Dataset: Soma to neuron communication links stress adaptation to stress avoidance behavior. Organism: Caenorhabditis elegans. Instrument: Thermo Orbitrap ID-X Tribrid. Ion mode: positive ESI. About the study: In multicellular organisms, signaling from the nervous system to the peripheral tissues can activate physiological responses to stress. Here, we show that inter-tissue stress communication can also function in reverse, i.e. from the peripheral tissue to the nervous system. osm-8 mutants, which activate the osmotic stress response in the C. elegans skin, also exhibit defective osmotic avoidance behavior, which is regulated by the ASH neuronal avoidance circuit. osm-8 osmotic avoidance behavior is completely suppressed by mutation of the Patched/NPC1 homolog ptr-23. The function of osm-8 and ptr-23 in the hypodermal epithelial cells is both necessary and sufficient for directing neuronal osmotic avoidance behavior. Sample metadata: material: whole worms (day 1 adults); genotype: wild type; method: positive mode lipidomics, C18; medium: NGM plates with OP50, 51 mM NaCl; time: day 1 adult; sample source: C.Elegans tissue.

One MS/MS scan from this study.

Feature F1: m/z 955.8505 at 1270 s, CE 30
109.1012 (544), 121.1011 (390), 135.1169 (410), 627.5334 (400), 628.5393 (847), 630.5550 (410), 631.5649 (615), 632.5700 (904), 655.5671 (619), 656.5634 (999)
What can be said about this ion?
Tentative composition C61H112NO6+. What was isolated is the M+1 isotope of that ion.
